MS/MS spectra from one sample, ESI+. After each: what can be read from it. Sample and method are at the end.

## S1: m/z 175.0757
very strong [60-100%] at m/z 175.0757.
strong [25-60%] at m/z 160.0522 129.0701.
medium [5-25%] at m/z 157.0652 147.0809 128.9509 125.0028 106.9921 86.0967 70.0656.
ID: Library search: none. No formula scored well. Neutral losses: H2O to 157.0652, CO to 147.0809, CH2O2 to 129.0701. By mass alone: 129.0701 C10H9+, 86.0967 C5H12N+, 70.0656 C4H8N+. Commonly read as 86.0967 (leucine or isoleucine immonium), 70.0656 (proline immonium), though other structures fit. RT 2.0 min.

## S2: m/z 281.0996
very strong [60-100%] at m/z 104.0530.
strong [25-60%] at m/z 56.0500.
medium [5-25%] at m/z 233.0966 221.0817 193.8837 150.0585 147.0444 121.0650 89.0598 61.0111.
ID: [M+H]+ of C10H20N2O3S2; probably H-met-met-oh, CSCCC(N)C(=O)NC(CCSC)C(=O)O or a near isomer. Confidence 0.75. RT 2.1 min.
Candidates for C10H20N2O3S2 [M+H]+, with the chance of each: H-met-met-oh, CSCCC(N)C(=O)NC(CCSC)C(=O)O, p=0.75 | something else, p=0.25
Annotated peaks: 233.0966: C9H17N2O3S+ | 150.0585: C5H12NO2S+ | 147.0444: C9H7O2+ | 121.0650: C8H9O+ | 104.0530: C4H10NS+ | 89.0598: C4H9O2+ | 61.0111: C2H5S+ | 56.0500: C3H6N+

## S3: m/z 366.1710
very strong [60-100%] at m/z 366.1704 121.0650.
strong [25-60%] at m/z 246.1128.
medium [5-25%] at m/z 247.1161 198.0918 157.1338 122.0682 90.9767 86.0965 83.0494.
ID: Ion formula probably C22H24NO4+. A better scan would help confirm this. Confidence 0.76. RT 2.1 min.
Annotated peaks: 366.1704: C22H24NO4+ (precursor) | 246.1128: C14H16NO3+ | 198.0918: C13H12NO+ | 121.0650: C8H9O+ | 86.0965: C5H12N+ | 83.0494: C5H7O+

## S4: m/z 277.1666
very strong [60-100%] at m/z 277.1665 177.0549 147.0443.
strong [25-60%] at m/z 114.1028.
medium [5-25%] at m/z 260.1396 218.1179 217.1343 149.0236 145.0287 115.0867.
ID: [M+H]+ of C14H20N4O2, probably Coumaroyl agmatine, NC(N)=NCCCCNC(=O)C=Cc1ccc(O)cc1. Class: Cinnamic acids and derivatives. Confidence 0.77. RT 2.1 min.
Candidates for C14H20N4O2 [M+H]+, with the chance of each: Coumaroyl agmatine, NC(N)=NCCCCNC(=O)C=Cc1ccc(O)cc1, p=0.77 | something else, p=0.23
Annotated peaks: 277.1665: C14H21N4O2+ (precursor) | 260.1396: C14H18N3O2+ | 218.1179: C13H16NO2+ from *CCCCNC(=O)C=Cc1ccc(O)cc1 | 217.1343: C13H17N2O+ | 147.0443: C9H7O2+ coumaroyl acylium | 145.0287: C9H5O2+ | 115.0867: C5H11N2O+ | 114.1028: C5H12N3+ from *CCCCN=C(N)N

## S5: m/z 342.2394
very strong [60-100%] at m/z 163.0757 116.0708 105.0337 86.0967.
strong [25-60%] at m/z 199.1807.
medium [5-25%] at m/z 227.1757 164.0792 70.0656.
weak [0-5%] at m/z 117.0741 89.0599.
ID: Tentatively Ile-Ile-Pro, CCC(C)C(N)C(=O)NC(C(=O)N1CCCC1C(=O)O)C(C)CC or a related isomer (C17H31N3O4, [M+H]+). Confidence 0.52. RT 2.2 min.
Candidates for C17H31N3O4 [M+H]+, with the chance of each: Ile-Ile-Pro, CCC(C)C(N)C(=O)NC(C(=O)N1CCCC1C(=O)O)C(C)CC, p=0.07 | Ile-Leu-Pro, CCC(C)C(N)C(=O)NC(CC(C)C)C(=O)N1CCCC1C(=O)O, p=0.04 | something else, p=0.89
Annotated peaks: 227.1757: C12H23N2O2+ | 199.1807: C11H23N2O+ | 163.0757: C10H11O2+ | 116.0708: C5H10NO2+ | 105.0337: C7H5O+ | 86.0967: C5H12N+ | 70.0656: C4H8N+

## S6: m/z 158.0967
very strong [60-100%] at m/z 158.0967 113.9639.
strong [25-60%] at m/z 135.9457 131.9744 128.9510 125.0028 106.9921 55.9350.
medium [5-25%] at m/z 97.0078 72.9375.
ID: Ion formula C11H12N+; adduct and structure open. Possibly formed in the source. Much of the strong signal is not assigned to this ion. RT 2.3 min.

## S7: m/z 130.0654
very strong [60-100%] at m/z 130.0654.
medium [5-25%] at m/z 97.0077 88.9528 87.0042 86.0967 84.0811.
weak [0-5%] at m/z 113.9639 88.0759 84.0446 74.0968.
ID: Ion formula probably C9H8N+. Possibly formed in the source. RT 2.3 min.

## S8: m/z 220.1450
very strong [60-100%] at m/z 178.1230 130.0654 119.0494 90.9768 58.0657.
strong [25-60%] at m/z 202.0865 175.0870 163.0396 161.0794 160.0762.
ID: Ion formula probably C12H18N3O+. Confidence 0.70. RT 2.3 min.
Annotated peaks: 178.1230: C11H16NO+ | 175.0870: C10H11N2O+ | 160.0762: C10H10NO+ | 130.0654: C9H8N+ | 119.0494: C8H7O+ | 58.0657: C3H8N+

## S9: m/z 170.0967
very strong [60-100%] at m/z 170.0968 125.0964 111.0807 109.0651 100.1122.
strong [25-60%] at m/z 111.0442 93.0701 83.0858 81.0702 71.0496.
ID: Ion formula C12H12N+; adduct and structure open. This ion alone may not settle the call. Much of the strong signal is not assigned to this ion. RT 2.3 min.

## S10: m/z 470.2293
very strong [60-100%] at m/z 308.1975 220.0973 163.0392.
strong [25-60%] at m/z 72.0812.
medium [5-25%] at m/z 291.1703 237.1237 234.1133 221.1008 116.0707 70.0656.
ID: Tentatively NCCCN(CCCCNC(=O)C=Cc1ccc(O)c(O)c1)C(=O)C=Cc1ccc(O)c(O)c1 or a related isomer (C25H31N3O6, [M+H]+). Confidence 0.52. RT 2.4 min.
Candidates for C25H31N3O6 [M+H]+, with the chance of each: Di-caffeoyl-spermidine, O=C(C=Cc1ccc(O)c(O)c1)NCCCCNCCCNC(=O)C=Cc1ccc(O)c(O)c1, p=0.30 | NCCCCN(CCCNC(=O)C=Cc1ccc(O)c(O)c1)C(=O)C=Cc1ccc(O)c(O)c1, p=0.11 | NCCCN(CCCCNC(=O)C=Cc1ccc(O)c(O)c1)C(=O)C=Cc1ccc(O)c(O)c1, p=0.06 | something else, p=0.53
Annotated peaks: 308.1975: C16H26N3O3+ | 291.1703: C16H23N2O3+ | 237.1237: C12H17N2O3+ | 234.1133: C13H16NO3+ | 220.0973: C12H14NO3+ | 163.0392: C9H7O3+ | 116.0707: C5H10NO2+ | 72.0812: C4H10N+ | 70.0656: C4H8N+

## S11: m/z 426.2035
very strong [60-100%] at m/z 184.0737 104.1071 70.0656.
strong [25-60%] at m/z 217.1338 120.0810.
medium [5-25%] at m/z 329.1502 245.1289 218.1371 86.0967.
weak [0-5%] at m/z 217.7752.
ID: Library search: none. Ranked ion formulas (unconfirmed): C23H28N3O5+ (score 0.77, explains 73%). The first would be C23H27N3O5 as [M+H]+. If C23H28N3O5+: fragments: 329.1502 C18H21N2O4+, 245.1289 C14H17N2O2+, 217.1338 C13H17N2O+, 120.0810 C8H10N+, 104.1071 C5H14NO+, 86.0967 C5H12N+, 70.0656 C4H8N+. RT 2.4 min.

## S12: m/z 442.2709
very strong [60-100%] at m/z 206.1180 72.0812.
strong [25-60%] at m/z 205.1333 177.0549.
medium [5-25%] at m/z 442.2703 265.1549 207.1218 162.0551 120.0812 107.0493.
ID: Ion formula probably C25H36N3O4+. Confidence 0.78. RT 2.5 min.
Annotated peaks: 442.2703: C25H36N3O4+ (precursor) | 265.1549: C14H21N2O3+ | 206.1180: C12H16NO2+ | 205.1333: C12H17N2O+ | 177.0549: C10H9O3+ | 162.0551: C9H8NO2+ | 120.0812: C8H10N+ | 107.0493: C7H7O+ | 72.0812: C4H10N+

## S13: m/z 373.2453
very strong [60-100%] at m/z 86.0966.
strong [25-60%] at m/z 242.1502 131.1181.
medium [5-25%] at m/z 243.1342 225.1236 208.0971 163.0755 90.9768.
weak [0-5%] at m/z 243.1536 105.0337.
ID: Likely formula C17H32N4O5 ([M+H]+, ion C17H33N4O5+). Confidence 0.90. RT 2.5 min.
Annotated peaks: 243.1342: C11H19N2O4+ | 242.1502: C11H20N3O3+ | 225.1236: C11H17N2O3+ | 163.0755: C10H11O2+ | 131.1181: C6H15N2O+ | 105.0337: C7H5O+ | 86.0966: C5H12N+

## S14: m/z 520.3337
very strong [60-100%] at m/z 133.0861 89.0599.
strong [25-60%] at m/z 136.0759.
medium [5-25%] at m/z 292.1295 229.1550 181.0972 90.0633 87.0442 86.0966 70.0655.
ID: Ion formula probably C22H50NO12+. Confidence 0.79. RT 2.5 min.
Annotated peaks: 133.0861: C6H13O3+ | 89.0599: C4H9O2+ | 87.0442: C4H7O2+

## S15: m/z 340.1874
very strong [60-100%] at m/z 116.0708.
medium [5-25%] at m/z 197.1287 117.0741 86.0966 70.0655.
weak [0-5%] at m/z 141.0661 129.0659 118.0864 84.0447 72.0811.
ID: Tentatively CCC(C)C(NC(=O)C1CCC(=O)N1)C(=O)N1CCCC1C(=O)O or a related isomer (C16H25N3O5, [M+H]+). Confidence 0.60. RT 2.5 min.
Candidates for C16H25N3O5 [M+H]+, with the chance of each: CCC(C)C(NC(=O)C1CCC(=O)N1)C(=O)N1CCCC1C(=O)O, p=0.60 | CC(C)CC(NC(=O)C1CCC(=O)N1)C(=O)N1CCCC1C(=O)O, p=0.11 | something else, p=0.29
Annotated peaks: 197.1287: C10H17N2O2+ | 116.0708: C5H10NO2+ | 86.0966: C5H12N+ | 70.0655: C4H8N+

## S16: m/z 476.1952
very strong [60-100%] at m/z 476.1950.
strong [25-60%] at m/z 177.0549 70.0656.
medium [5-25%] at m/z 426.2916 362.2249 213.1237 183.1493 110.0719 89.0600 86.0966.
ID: Ion formula probably C25H31KN3O4+. This ion alone may not settle the call. Confidence 0.58. RT 2.6 min.
Annotated peaks: 476.1950: C25H31KN3O4+ (precursor) | 213.1237: C10H17N2O3+ | 183.1493: C10H19N2O+ | 177.0549: C10H9O3+ | 110.0719: C5H8N3+ | 86.0966: C5H12N+ | 70.0656: C4H8N+

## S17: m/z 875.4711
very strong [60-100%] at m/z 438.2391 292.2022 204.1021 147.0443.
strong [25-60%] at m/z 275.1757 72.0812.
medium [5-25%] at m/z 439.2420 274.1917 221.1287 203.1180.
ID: Ion formula probably C50H63N6O8+. Confidence 0.67. RT 2.6 min.
Annotated peaks: 438.2391: C25H32N3O4+ | 292.2022: C16H26N3O2+ | 275.1757: C16H23N2O2+ | 274.1917: C16H24N3O+ | 221.1287: C12H17N2O2+ | 204.1021: C12H14NO2+ | 203.1180: C12H15N2O+ | 147.0443: C9H7O2+ | 72.0812: C4H10N+

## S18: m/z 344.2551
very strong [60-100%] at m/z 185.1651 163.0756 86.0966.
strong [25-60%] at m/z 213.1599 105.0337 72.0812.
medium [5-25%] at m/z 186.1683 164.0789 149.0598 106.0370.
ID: Tentatively Val-Leu-Ile, CCC(C)C(NC(=O)C(CC(C)C)NC(=O)C(N)C(C)C)C(=O)O or a related isomer (C17H33N3O4, [M+H]+). Confidence 0.51. RT 2.7 min.
Candidates for C17H33N3O4 [M+H]+, with the chance of each: Val-Ile-Ile, CCC(C)C(NC(=O)C(NC(=O)C(N)C(C)C)C(C)CC)C(=O)O, p=0.06 | Val-Ile-Leu, CCC(C)C(NC(=O)C(N)C(C)C)C(=O)NC(CC(C)C)C(=O)O, p=0.04 | Val-Leu-Ile, CCC(C)C(NC(=O)C(CC(C)C)NC(=O)C(N)C(C)C)C(=O)O, p=0.03 | something else, p=0.87
Annotated peaks: 213.1599: C11H21N2O2+ | 185.1651: C10H21N2O+ | 163.0756: C10H11O2+ | 149.0598: C9H9O2+ | 105.0337: C7H5O+ | 86.0966: C5H12N+ | 72.0812: C4H10N+

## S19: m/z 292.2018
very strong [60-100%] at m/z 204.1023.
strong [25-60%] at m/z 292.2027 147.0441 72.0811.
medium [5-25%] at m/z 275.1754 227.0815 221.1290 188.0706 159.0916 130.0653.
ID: Likely formula C16H25N3O2 ([M+H]+, ion C16H26N3O2+). Confidence 0.80. RT 2.7 min.
Candidates for C16H25N3O2 [M+H]+, with the chance of each: NCCCCNCCCNC(=O)C=Cc1ccc(O)cc1 (in silico), p=0.10 | p-Coumaroyl spermidine, NCCCNCCCCNC(=O)C=Cc1ccc(O)cc1, p=0.08 | NCCCCNCCCNC(=O)C=Cc1cccc(O)c1 (in silico), p=0.04 | something else, p=0.78
Annotated peaks: 292.2027: C16H26N3O2+ (precursor) | 275.1754: C16H23N2O2+ | 221.1290: C12H17N2O2+ | 204.1023: C12H14NO2+ | 159.0916: C10H11N2+ | 147.0441: C9H7O2+ | 130.0653: C9H8N+ | 72.0811: C4H10N+

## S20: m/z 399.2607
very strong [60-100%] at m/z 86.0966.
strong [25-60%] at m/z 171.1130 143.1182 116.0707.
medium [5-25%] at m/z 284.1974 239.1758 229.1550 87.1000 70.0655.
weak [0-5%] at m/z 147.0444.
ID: Tentatively Ile-Gly-Leu-Pro, CCC(C)C(N)C(=O)NCC(=O)NC(CC(C)C)C(=O)N1CCCC1C(=O)O or a related isomer (C19H34N4O5, [M+H]+). Confidence 0.52. RT 2.7 min.
Annotated peaks: 284.1974: C14H26N3O3+ | 239.1758: C13H23N2O2+ | 229.1550: C11H21N2O3+ | 171.1130: C8H15N2O2+ | 143.1182: C7H15N2O+ | 116.0707: C5H10NO2+ | 86.0966: C5H12N+ | 70.0655: C4H8N+

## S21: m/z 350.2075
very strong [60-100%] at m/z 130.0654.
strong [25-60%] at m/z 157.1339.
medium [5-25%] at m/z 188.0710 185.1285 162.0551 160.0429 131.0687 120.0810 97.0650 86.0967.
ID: Likely formula C18H27N3O4 ([M+H]+, ion C18H28N3O4+). A better scan would help confirm this. Confidence 0.92. RT 2.7 min.
Annotated peaks: 188.0710: C11H10NO2+ | 185.1285: C9H17N2O2+ | 162.0551: C9H8NO2+ | 157.1339: C8H17N2O+ | 130.0654: C9H8N+ | 120.0810: C8H10N+ | 97.0650: C6H9O+ | 86.0967: C5H12N+

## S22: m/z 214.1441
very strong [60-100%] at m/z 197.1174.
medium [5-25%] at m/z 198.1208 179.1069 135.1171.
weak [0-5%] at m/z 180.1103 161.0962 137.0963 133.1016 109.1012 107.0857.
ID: [M+NH4]+ of C11H16O3, probably Loliolide, CC1(C)CC(O)CC2(C)OC(=O)C=C12. Confidence 0.74. RT 2.7 min.
Candidates for C11H16O3 [M+NH4]+, with the chance of each: Loliolide, CC1(C)CC(O)CC2(C)OC(=O)C=C12, p=0.74 | 8-hydroxy-5,5-dimethyl-4-oxatricyclo[5.2.1.02,6]decan-3-one, CC1(C)OC(=O)C2C3CC(O)C(C3)C21, p=0.07 | something else, p=0.19
Annotated peaks: 197.1174: C11H17O3+ | 179.1069: C11H15O2+ | 135.1171: C10H15+ | 107.0857: C8H11+

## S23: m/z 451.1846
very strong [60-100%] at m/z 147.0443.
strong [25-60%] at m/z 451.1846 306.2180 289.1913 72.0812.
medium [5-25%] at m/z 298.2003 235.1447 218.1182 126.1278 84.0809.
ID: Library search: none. No formula scored well. By mass alone: 126.1278 C8H16N+, 84.0809 C5H10N+, 72.0812 C4H10N+. RT 2.7 min.

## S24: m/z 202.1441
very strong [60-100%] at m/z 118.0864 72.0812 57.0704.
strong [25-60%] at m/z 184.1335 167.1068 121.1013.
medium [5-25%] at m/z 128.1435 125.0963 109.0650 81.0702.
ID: Ion formula C10H20NO3+; adduct and structure open. A better scan would help confirm this. Confidence 0.98. RT 2.8 min.
Annotated peaks: 184.1335: C10H18NO2+ | 167.1068: C10H15O2+ | 128.1435: C8H18N+ | 125.0963: C8H13O+ | 121.1013: C9H13+ | 118.0864: C5H12NO2+ | 109.0650: C7H9O+ | 81.0702: C6H9+ | 72.0812: C4H10N+ | 57.0704: C4H9+

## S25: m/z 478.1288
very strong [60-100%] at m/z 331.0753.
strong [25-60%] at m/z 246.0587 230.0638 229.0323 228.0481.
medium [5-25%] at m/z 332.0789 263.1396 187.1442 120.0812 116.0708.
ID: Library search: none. Ranked ion formulas (unconfirmed): C21H24N3O8S+ (score 0.52, explains 82%). The first would be C21H23N3O8S as [M+H]+. If C21H24N3O8S+: assigned ions: 331.0753 C16H15N2O4S+, 263.1396 C14H19N2O3+, 246.0587 C13H12NO2S+, 230.0638 C13H12NOS+, 229.0323 C13H9O2S+, 228.0481 C13H10NOS+, 120.0812 C8H10N+, 116.0708 C5H10NO2+. RT 2.8 min.

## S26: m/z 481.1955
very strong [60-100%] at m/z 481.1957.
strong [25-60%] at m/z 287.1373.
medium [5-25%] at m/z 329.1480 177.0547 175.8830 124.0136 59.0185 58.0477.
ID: Likely formula C24H30N2O7 ([M+Na]+, ion C24H30N2NaO7+). This ion alone may not settle the call. Confidence 0.84. RT 2.8 min.
Annotated peaks: 481.1957: C24H30N2NaO7+ (precursor) | 329.1480: C16H22N2NaO4+ | 287.1373: C14H20N2NaO3+ | 177.0547: C10H9O3+

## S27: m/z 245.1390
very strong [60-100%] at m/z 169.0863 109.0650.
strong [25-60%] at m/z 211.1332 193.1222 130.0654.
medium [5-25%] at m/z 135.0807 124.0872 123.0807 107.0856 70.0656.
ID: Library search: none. No formula scored well. By mass alone: 169.0863 C9H13O3+, 130.0654 C9H8N+, 124.0872 C6H10N3+, 123.0807 C8H11O+, 109.0650 C7H9O+, 107.0856 C8H11+, 70.0656 C4H8N+. Commonly read as 130.0654 (indole methylene), 70.0656 (proline immonium), though other structures fit. RT 2.8 min.

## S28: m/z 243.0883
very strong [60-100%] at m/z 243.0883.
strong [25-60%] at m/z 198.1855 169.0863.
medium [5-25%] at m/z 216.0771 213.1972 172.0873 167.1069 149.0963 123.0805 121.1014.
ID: Ion formula C12H11N4O2+; adduct and structure open. A better scan would help confirm this. RT 2.9 min.

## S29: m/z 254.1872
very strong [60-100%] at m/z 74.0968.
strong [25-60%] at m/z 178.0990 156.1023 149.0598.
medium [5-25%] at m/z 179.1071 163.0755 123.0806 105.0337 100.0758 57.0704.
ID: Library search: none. No formula scored well. By mass alone: 156.1023 C8H14NO2+, 123.0806 C8H11O+, 100.0758 C5H10NO+, 74.0968 C4H12N+, 57.0704 C4H9+. RT 2.9 min.

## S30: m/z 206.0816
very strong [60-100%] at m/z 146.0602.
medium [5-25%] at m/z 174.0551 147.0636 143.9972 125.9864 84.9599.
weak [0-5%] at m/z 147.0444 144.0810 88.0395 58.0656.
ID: Probably not a sample metabolite as such: calcium adduct ion, CaC5H16N3O3+. Confidence 0.82. RT 2.9 min.

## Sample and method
Source: Mus musculus
Acquired on: Q Exactive
Preparation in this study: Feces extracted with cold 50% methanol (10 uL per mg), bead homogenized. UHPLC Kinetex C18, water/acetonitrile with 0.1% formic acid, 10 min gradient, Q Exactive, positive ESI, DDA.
Sample metadata: method: C18 positive mode DDA Q Exactive; material: feces
Dataset: Maternal Infant Mouse Antibiotics
Accession: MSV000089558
